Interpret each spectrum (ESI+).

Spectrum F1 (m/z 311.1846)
55.055 13 C4H7+
57.070 53 C4H9+
61.028 24 C2H5O2+
67.054 32 C5H7+
69.070 12 C5H9+
79.039 23 C2H7O3+
79.054 22 C6H7+
81.070 39 C6H9+
83.049 20 C5H7O+
91.054 33 C7H7+
93.070 16 C7H9+
95.049 20 C6H7O+
95.086 19 C7H11+
105.070 22 C8H9+
109.101 13 C8H13+
111.044 20 C6H7O2+
153.054 15 C8H9O3+ loss of C9H18O2
194.117 13
195.138 34 C12H19O2+ loss of C5H8O3
195.174 34 C13H23O+ loss of C4H4O4
209.117 100 C12H17O3+ loss of C5H10O2
237.112 40 C13H17O4+ loss of C4H10O
Result: Best ion formula, uncertain: C17H27O5+. (p = 0.83).

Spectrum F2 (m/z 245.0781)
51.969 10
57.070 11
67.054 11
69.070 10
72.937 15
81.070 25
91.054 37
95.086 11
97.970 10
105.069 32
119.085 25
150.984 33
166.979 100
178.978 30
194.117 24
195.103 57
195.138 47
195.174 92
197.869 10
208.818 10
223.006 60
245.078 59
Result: By mass alone: 119.085 C9H11+, 105.069 C8H9+, 95.086 C7H11+, 91.054 C7H7+, 81.070 C6H9+, 69.070 C5H9+, 67.054 C5H7+, 57.070 C4H9+.

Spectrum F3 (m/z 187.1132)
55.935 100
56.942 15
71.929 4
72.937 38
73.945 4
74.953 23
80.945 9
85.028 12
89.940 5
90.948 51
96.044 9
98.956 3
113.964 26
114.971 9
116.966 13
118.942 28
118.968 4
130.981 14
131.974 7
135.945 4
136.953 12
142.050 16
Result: Not annotated.

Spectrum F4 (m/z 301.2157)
57.070 19 C4H9+
67.055 44 C5H7+
69.071 17 C5H9+
69.076 100
71.049 15 C4H7O+
79.055 22 C6H7+
81.070 68 C6H9+
91.054 49 C7H7+
93.070 40 C7H9+
95.086 35 C7H11+
105.070 46 C8H9+ loss of C12H20O2
107.049 18 C7H7O+ loss of C13H22O
117.070 39 C9H9+ loss of C11H20O2
129.070 38 C10H9+ loss of C10H20O2
131.085 31 C10H11+ loss of C10H18O2
143.086 16 C11H11+ loss of C9H18O2
195.102 38
195.121 17
195.138 81 C12H19O2+ loss of C8H10
195.175 31 C13H23O+ loss of C7H6O
224.899 16
301.217 17 precursor
Result: The ion is C20H29O2+. (p = 1.00).

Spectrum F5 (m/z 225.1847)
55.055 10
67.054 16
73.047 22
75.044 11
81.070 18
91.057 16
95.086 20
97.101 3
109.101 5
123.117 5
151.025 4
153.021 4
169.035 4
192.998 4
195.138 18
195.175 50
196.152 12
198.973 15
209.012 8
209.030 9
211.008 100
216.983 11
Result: Best ion formula, uncertain: C14H25O2+.

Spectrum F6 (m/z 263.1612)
55.055 11 C4H7+
55.935 14
57.070 12 C4H9+
67.054 52 C5H7+ loss of C9H17NaO3
69.070 11 C5H9+ loss of C9H15NaO3
79.054 38 C6H7+ loss of C8H17NaO3
81.070 67 C6H9+ loss of C8H15NaO3
91.054 42 C7H7+ loss of C7H17NaO3
93.070 23 C7H9+ loss of C7H15NaO3
95.049 25 C6H7O+ loss of C8H17NaO2
95.085 30 C7H11+ loss of C7H13NaO3
105.070 22 C8H9+ loss of C6H15NaO3
107.086 24 C8H11+ loss of C6H13NaO3
109.101 12 C8H13+ loss of C6H11NaO3
119.086 18 C9H11+ loss of C5H13NaO3
121.102 10 C9H13+ loss of C5H11NaO3
180.888 19
195.104 14
195.138 71 C12H19O2+ loss of C2H5NaO
195.175 88 C13H23O+ loss of CHNaO2
196.090 11
263.160 100 precursor
Result: Best ion formula, uncertain: C14H24NaO3+. The call may need more than this one scan. (p = 0.63).

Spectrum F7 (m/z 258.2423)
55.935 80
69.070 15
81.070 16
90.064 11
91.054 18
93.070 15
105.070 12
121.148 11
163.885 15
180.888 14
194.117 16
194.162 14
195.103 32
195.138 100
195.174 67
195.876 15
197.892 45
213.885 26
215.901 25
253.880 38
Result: Best ion formula, uncertain: C15H32NO2+. Some main peaks are unassigned, so the spectrum may be mixed.

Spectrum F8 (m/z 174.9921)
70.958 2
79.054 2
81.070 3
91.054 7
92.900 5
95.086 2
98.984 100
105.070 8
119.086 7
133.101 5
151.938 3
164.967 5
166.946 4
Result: Likely inorganic or metal-containing ion. (p = 0.80).

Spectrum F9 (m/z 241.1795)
55.055 31 C4H7+ loss of C10H18O3
57.070 40 C4H9+ loss of C10H16O3
67.054 64 C5H7+ loss of C9H18O3
69.070 34 C5H9+ loss of C9H16O3
71.086 38 C5H11+ loss of C9H14O3
72.937 24
79.054 65 C6H7+ loss of C8H18O3
81.070 100 C6H9+ loss of C8H16O3
83.085 33 C6H11+ loss of C8H14O3
91.054 51 C7H7+ loss of C7H18O3
93.070 55 C7H9+ loss of C7H16O3
95.086 68 C7H11+ loss of C7H14O3
97.065 69 C6H9O+ loss of C8H16O2
105.070 43 C8H9+ loss of C6H16O3
107.085 36 C8H11+ loss of C6H14O3
119.086 29 C9H11+ loss of C5H14O3
121.101 66 C9H13+ loss of C5H12O3
131.085 37 C10H11+ loss of C4H14O3
145.102 28 C11H13+ loss of C3H12O3
147.118 95 C11H15+ loss of C3H10O3
187.148 63 C14H19+ loss of 3 H2O
223.169 49 C14H23O2+ loss of H2O
Result: Likely formula C14H24O3 ([M+H]+, ion C14H25O3+). (p = 0.76).

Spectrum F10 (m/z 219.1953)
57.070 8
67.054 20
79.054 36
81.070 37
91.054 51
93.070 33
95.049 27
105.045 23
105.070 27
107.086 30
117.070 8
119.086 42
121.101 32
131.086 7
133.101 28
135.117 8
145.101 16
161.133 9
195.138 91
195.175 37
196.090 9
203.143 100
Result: Best ion formula, uncertain: C12H27O3+.

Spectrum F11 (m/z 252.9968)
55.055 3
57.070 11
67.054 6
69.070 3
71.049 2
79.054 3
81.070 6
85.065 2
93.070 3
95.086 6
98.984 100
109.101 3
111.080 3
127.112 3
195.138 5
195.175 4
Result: No confident match or formula.

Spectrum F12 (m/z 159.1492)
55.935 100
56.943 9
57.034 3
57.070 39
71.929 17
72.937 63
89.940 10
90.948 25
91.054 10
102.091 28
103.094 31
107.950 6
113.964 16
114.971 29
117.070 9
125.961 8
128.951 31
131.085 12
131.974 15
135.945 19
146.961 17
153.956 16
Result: Likely inorganic or metal-containing ion. (p = 0.80).

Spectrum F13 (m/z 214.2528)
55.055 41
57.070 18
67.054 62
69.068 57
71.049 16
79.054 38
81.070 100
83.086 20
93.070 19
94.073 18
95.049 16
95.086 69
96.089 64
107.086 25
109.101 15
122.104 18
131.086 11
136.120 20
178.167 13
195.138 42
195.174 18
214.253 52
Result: Likely formula C14H28 ([M+NH4]+, ion C14H32N+).

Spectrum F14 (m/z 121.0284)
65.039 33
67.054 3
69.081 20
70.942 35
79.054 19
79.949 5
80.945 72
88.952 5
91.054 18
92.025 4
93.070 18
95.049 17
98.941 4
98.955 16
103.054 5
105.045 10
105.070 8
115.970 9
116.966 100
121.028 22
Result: Best ion formula, uncertain: C7H5O2+. The call may need more than this one scan. Some main peaks are unassigned, so the spectrum may be mixed.

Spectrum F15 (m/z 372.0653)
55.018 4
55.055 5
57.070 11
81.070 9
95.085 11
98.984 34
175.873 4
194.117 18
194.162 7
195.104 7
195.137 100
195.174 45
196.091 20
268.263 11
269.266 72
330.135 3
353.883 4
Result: By mass alone: 95.085 C7H11+, 81.070 C6H9+, 57.070 C4H9+.
